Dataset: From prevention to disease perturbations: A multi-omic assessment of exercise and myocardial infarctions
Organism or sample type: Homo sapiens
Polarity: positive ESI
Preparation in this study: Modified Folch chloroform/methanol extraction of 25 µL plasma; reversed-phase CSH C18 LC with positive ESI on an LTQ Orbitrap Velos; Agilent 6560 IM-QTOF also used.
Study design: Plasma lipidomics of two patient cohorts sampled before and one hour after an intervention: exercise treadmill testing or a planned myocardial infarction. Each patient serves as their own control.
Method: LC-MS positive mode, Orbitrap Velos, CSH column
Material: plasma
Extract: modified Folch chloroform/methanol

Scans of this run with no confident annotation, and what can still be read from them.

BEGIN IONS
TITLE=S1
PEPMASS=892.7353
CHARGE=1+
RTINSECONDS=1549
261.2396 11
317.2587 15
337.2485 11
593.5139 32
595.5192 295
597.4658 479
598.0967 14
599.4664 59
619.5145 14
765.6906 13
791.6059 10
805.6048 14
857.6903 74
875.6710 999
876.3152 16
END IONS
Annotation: Tentative composition C57H98NO6+. This scan alone may not settle the call. Much of the strong signal is not assigned to this ion.

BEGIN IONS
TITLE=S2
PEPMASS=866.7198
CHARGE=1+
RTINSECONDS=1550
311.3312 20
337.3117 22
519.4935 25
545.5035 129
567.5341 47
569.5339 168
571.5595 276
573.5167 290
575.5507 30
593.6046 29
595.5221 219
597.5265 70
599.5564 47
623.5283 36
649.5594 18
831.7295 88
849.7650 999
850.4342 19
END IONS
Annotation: Ion formula C55H96NO6+; adduct and structure open. This scan alone may not settle the call. Much of the strong signal is not assigned to this ion.

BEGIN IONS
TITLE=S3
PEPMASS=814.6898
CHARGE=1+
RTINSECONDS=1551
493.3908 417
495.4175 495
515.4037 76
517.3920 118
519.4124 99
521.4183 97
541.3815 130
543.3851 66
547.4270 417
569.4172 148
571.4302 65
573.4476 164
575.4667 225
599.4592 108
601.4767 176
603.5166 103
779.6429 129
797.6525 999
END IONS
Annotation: Tentative composition C51H92NO6+.

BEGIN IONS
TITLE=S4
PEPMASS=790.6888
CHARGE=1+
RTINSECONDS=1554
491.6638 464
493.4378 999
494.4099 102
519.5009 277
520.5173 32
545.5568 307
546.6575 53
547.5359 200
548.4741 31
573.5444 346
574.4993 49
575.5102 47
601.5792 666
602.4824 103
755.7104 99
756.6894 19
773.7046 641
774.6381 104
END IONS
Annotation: Tentative composition C49H92NO6+.

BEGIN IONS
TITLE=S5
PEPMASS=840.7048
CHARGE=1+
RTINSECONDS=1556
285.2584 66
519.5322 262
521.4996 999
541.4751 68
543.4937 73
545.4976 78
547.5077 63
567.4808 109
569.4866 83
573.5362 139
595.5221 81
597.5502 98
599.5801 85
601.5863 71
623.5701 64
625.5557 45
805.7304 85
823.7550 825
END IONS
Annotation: Tentative composition C53H94NO6+.

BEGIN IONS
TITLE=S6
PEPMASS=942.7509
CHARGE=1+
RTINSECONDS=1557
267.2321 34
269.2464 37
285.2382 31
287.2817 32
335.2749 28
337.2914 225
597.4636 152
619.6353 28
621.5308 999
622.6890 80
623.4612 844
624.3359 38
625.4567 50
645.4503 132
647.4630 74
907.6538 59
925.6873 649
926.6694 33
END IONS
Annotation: Tentative composition C61H100NO6+.

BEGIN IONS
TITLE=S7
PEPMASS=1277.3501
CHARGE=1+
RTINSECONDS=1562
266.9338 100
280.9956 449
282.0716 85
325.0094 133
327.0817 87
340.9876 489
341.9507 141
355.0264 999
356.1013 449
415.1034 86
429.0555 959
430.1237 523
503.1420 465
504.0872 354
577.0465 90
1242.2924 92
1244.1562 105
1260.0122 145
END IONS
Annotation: Likely siloxane background ion. This scan alone may not settle the call. (p = 0.93)

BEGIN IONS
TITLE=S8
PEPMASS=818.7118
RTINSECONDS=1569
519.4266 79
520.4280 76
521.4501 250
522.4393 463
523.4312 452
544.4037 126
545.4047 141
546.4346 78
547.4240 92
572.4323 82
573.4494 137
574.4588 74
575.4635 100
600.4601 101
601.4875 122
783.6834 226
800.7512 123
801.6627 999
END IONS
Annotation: Tentative composition C51H94NO6+. What was isolated is the M+2 isotope of that ion.
